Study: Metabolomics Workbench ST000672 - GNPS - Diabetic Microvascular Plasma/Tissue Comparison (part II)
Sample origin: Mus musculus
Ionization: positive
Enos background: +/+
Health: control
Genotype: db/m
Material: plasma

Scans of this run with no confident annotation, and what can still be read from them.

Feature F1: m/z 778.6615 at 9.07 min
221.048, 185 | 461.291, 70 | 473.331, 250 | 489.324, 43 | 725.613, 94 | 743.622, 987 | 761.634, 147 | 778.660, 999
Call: Losses from the precursor: NH3 to 761.634, H2O + NH3 to 743.622.

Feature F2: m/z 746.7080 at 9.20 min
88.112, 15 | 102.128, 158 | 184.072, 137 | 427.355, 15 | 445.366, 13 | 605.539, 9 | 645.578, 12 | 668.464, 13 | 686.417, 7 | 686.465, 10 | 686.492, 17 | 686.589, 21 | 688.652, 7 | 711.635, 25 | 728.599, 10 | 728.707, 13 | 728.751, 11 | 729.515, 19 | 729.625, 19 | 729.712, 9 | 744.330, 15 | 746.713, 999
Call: Small ions: 102.128 C6H16N+, 88.112 C5H14N+.

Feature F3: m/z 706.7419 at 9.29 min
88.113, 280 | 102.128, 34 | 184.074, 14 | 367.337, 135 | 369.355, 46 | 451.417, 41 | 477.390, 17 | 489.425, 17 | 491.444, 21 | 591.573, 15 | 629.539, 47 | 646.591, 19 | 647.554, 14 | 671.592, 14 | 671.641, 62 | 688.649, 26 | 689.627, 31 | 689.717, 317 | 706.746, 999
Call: Losses from the precursor: NH3 to 689.717. Small ions: 102.128 C6H16N+, 88.113 C5H14N+.

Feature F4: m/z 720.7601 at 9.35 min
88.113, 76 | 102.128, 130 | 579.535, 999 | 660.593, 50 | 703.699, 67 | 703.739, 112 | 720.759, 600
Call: Losses from the precursor: NH3 to 703.739. Small ions: 102.128 C6H16N+, 88.113 C5H14N+.

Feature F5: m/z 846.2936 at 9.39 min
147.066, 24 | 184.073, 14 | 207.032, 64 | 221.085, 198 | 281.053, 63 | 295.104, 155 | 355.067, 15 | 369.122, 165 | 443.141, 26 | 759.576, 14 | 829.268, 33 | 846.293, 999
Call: Reads as siloxane background ion.

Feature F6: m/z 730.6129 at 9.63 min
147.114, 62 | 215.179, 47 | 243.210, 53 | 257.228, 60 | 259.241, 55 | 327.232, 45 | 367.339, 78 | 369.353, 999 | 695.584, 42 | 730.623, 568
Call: Probably CE 22:6;O, C49H76O3, as [M+NH4]+.
Peak assignments: m/z 215.179 C16H23+ | m/z 243.210 C18H27+ | m/z 257.228 C19H29+ | m/z 327.232 C22H31O2+ | m/z 367.339 C27H43+ | m/z 369.353 C27H45+ | m/z 695.584 C49H75O2+ (H2O + NH3 lost) | m/z 730.623 C49H80NO3+ precursor

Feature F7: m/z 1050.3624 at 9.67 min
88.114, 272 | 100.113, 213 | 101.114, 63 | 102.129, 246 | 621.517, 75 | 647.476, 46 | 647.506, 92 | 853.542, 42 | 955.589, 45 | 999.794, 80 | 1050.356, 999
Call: Small ions: 102.129 C6H16N+, 100.113 C6H14N+, 88.114 C5H14N+.

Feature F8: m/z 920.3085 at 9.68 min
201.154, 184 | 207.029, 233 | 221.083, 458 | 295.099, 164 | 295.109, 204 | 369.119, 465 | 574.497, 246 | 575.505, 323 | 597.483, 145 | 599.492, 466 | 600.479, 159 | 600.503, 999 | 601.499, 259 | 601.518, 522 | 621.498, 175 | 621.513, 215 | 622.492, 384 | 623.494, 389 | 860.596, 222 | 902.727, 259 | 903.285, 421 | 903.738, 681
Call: Reads as siloxane background ion. This scan alone may not settle the call.

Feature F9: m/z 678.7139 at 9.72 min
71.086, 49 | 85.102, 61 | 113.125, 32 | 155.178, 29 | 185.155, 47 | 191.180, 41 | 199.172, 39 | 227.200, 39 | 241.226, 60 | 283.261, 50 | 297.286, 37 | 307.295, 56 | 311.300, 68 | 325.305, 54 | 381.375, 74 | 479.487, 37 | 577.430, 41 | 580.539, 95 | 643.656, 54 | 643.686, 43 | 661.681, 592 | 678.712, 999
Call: Ion formula probably C45H92NO2+.

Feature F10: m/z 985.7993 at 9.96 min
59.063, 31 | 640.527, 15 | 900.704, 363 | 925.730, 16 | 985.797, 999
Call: Ion formula probably C63H105N2O6+. This ion alone may not settle the call.
Peak assignments: m/z 900.704 C58H94NO6+ (C5H11N lost) | m/z 925.730 C61H97O6+ (C2H8N2 lost) | m/z 985.797 C63H105N2O6+ precursor

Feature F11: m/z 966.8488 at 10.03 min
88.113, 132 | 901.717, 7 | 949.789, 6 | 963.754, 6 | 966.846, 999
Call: Ion formula probably C62H112NO6+.

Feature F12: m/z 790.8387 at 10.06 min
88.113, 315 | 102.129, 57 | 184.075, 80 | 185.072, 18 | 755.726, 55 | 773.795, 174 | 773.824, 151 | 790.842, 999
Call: Small ions: 102.129 C6H16N+, 88.113 C5H14N+.

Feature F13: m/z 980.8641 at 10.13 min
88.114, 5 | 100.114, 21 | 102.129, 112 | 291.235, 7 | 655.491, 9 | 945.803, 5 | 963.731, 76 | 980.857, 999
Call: Small ions: 102.129 C6H16N+, 100.114 C6H14N+.

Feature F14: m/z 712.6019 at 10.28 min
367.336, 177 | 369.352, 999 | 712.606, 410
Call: Ion formula probably C49H78NO2+.
Peak assignments: m/z 367.336 C27H43+ | m/z 369.352 C27H45+ | m/z 712.606 C49H78NO2+ precursor

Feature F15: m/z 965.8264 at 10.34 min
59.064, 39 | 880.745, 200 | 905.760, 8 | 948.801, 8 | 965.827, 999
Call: Ion formula probably C61H109N2O6+. This ion alone may not settle the call.
Peak assignments: m/z 880.745 C56H98NO6+ (C5H11N lost) | m/z 905.760 C59H101O6+ (C2H8N2 lost) | m/z 948.801 C61H106NO6+ (NH3 lost) | m/z 965.827 C61H109N2O6+ precursor
